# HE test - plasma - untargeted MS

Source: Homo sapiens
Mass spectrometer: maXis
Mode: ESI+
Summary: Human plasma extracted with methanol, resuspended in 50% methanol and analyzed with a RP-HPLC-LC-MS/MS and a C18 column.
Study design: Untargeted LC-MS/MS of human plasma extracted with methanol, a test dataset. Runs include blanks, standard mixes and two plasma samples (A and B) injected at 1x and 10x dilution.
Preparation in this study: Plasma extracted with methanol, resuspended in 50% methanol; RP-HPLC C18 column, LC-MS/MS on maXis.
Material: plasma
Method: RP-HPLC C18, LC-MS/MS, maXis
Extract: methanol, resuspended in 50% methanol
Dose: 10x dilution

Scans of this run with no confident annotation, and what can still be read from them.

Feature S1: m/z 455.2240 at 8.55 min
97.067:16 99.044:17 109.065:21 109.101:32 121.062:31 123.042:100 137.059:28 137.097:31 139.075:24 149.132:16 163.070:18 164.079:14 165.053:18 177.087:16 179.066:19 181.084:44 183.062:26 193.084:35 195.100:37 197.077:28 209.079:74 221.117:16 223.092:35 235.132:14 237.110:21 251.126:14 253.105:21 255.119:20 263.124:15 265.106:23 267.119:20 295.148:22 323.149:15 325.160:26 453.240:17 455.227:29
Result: Ion formula probably C21H36NaO9+. A better scan would help confirm this.
Annotated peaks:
455.227 = precursor
263.124 = C13H20NaO4+
253.105 = C11H18NaO5+
251.126 = C12H20NaO4+
221.117 = C13H17O3+
149.132 = C11H17+
139.075 = C8H11O2+
109.101 = C8H13+
109.065 = C7H9O+
99.044 = C5H7O2+

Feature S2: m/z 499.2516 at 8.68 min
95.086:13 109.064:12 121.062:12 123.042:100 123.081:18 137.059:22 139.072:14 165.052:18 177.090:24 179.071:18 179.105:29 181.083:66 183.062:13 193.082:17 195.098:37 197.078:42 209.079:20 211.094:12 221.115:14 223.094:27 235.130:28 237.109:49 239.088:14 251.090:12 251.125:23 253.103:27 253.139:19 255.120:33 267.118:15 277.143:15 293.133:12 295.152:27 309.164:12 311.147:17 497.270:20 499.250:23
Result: No formula scored well. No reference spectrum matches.

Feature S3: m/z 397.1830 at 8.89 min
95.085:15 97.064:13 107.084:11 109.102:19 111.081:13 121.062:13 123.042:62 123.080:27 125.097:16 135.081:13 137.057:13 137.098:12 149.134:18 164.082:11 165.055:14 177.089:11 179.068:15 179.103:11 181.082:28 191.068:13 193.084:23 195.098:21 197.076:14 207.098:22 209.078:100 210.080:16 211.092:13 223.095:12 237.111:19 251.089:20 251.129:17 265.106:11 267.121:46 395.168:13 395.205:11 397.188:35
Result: Ion formula probably C18H30NaO8+.
Annotated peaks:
397.188 = precursor
251.089 = C11H16NaO5+
207.098 = C10H16NaO3+
191.068 = C9H12NaO3+
165.055 = C9H9O3+
164.082 = C10H12O2+•
135.081 = C9H11O+
111.081 = C7H11O+
109.102 = C8H13+
97.064 = C6H9O+
95.085 = C7H11+

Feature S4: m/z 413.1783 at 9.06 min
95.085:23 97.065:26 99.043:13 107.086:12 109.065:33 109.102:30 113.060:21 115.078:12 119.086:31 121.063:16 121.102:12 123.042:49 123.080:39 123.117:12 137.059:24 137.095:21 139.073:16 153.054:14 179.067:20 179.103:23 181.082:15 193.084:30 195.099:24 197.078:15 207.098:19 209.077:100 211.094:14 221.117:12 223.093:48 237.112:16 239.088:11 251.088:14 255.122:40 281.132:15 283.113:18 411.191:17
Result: Fragments with one fitting formula: 153.054 C8H9O3+, 119.086 C9H11+, 113.060 C6H9O2+, 97.065 C6H9O+. No formula scored well. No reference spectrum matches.

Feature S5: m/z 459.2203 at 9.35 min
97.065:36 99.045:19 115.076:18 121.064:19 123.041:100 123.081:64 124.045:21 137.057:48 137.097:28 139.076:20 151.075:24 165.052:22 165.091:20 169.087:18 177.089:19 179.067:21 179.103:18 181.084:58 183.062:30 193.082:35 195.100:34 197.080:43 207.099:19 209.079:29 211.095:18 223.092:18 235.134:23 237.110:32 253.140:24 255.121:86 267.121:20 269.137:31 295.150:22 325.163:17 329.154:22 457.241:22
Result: Fragments with one fitting formula: 165.091 C10H13O2+, 139.076 C8H11O2+, 115.076 C6H11O2+. No formula scored well. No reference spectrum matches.

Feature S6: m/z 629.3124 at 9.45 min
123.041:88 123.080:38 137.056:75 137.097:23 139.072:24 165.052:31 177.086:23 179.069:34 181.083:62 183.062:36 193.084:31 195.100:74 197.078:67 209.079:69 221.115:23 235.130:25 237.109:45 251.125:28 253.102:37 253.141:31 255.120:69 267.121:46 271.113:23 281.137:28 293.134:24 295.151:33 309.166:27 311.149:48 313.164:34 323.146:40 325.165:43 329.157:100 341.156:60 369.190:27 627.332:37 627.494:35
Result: No formula scored well. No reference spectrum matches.

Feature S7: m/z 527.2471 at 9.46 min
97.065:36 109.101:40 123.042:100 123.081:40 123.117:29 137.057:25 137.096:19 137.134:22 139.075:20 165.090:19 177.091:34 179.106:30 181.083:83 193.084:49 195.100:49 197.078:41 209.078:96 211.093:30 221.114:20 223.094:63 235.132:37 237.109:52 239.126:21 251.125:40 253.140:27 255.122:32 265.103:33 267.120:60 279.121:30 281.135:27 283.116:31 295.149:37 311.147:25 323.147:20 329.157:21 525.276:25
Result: Fragments with one fitting formula: 109.101 C8H13+. No formula scored well. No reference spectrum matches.

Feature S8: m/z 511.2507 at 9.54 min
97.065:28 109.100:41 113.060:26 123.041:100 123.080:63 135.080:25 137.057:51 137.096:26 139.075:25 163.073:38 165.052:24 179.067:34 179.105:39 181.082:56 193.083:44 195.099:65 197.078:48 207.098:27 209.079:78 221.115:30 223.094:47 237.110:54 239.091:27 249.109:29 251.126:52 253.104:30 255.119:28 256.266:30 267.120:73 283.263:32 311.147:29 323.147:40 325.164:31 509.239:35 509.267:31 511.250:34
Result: Ion formula probably C22H35N6O8+. This spectrum alone may not be enough to confirm it.
Annotated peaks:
511.250 = precursor
325.164 = C17H25O6+
323.147 = C15H21N3O5+•
253.104 = C9H13N6O3+
251.126 = C10H15N6O2+
249.109 = C10H13N6O2+
239.091 = C12H15O5+
221.115 = C9H13N6O+
207.098 = C7H15N2O5+
179.105 = C9H13N3O+•
163.073 = C6H7N6+
139.075 = C8H11O2+
135.080 = C9H11O+
113.060 = C6H9O2+
109.100 = C8H13+
97.065 = C6H9O+

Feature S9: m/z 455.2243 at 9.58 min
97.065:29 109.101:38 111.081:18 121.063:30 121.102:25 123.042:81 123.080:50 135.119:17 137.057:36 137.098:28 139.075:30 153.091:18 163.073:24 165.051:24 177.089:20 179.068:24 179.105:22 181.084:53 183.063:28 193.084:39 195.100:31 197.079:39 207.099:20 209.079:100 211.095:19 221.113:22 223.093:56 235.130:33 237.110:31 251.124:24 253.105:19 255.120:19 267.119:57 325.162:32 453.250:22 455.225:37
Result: Ion C21H36NaO9+, likely [M+Na]+ of C21H36O9; structure open. A better scan would help confirm this.
Annotated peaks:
455.225 = precursor
325.162 = C15H26NaO6+
253.105 = C11H18NaO5+
251.124 = C12H20NaO4+
211.095 = C9H16NaO4+
207.099 = C10H16NaO3+
179.105 = C9H16NaO2+
163.073 = C8H12NaO2+
153.091 = C9H13O2+
139.075 = C8H11O2+
121.102 = C9H13+
111.081 = C7H11O+
109.101 = C8H13+
97.065 = C6H9O+

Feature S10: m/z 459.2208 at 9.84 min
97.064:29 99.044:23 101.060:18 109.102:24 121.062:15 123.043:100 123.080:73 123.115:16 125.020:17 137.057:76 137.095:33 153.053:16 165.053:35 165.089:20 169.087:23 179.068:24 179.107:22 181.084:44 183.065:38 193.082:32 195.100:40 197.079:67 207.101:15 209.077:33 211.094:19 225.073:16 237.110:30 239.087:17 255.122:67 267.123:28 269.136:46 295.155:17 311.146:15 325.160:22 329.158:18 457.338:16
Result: Fragments with one fitting formula: 101.060 C5H9O2+, 99.044 C5H7O2+, 97.064 C6H9O+. No formula scored well. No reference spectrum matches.

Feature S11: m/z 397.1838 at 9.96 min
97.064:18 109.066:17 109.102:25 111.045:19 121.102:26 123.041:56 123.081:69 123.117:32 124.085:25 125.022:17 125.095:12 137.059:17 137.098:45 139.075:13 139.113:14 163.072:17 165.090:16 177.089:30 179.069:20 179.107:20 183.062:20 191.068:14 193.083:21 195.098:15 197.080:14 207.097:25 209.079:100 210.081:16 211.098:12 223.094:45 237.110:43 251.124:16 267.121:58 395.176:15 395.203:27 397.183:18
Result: Ion formula probably C18H30NaO8+. This spectrum alone may not be enough to confirm it.
Annotated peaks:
251.124 = C12H20NaO4+
191.068 = C9H12NaO3+
179.107 = C11H15O2+
139.075 = C8H11O2+
125.095 = C8H13O+
125.022 = C6H5O3+
123.117 = C9H15+
121.102 = C9H13+
109.102 = C8H13+
97.064 = C6H9O+

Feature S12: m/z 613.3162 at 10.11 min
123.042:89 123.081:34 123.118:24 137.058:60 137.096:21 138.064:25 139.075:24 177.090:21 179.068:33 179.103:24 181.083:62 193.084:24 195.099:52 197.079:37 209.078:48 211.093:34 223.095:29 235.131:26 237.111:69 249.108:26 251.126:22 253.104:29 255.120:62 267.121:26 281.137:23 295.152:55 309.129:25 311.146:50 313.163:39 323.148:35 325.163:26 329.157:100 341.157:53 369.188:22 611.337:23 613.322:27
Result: No formula scored well. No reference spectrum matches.

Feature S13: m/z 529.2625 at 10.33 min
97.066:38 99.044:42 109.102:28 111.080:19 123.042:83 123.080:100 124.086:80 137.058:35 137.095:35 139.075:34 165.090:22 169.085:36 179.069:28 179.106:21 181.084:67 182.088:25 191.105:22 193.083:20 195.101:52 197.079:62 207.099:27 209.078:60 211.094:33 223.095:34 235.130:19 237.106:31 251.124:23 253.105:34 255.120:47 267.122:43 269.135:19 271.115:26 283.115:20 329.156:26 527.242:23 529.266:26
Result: Fragments with one fitting formula: 111.080 C7H11O+, 99.044 C5H7O2+. No formula scored well. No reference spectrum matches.

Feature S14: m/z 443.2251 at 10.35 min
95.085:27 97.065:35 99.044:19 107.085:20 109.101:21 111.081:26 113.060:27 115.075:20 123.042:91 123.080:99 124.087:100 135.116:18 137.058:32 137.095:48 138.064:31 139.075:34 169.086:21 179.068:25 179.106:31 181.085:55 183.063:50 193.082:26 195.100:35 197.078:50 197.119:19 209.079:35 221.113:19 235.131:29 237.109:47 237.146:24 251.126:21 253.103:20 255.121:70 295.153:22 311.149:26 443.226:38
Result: Ion formula probably C20H36NaO9+. A better scan would help confirm this.
Annotated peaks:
443.226 = precursor
251.126 = C12H20NaO4+
237.146 = C12H22NaO3+
179.106 = C11H15O2+
169.086 = C9H13O3+
139.075 = C8H11O2+
115.075 = C6H11O2+
113.060 = C6H9O2+
111.081 = C7H11O+
109.101 = C8H13+
107.085 = C8H11+
99.044 = C5H7O2+
97.065 = C6H9O+
95.085 = C7H11+

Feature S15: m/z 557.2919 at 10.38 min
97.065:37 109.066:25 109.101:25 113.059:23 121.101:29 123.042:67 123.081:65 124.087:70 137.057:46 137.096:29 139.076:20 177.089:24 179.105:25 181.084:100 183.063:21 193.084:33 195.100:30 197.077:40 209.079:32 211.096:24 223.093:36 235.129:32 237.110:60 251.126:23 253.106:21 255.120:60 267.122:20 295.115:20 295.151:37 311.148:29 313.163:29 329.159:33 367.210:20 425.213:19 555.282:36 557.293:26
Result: Fragments with one fitting formula: 139.076 C8H11O2+, 124.087 C6H10N3+, 121.101 C9H13+, 109.101 C8H13+. No formula scored well. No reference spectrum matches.

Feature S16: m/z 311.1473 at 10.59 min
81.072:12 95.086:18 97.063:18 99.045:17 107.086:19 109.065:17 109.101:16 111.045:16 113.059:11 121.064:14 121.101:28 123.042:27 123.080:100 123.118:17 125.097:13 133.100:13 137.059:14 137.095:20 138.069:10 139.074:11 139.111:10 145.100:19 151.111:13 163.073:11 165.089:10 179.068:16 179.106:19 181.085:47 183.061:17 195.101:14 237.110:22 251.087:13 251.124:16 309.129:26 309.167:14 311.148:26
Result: Losses from the precursor: C5H8O4 to 179.106, C6H10O4 to 165.089. Fragments with one fitting formula: 151.111 C10H15O+, 139.111 C9H15O+, 121.101 C9H13+, 109.101 C8H13+, 95.086 C7H11+. No formula scored well. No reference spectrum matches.
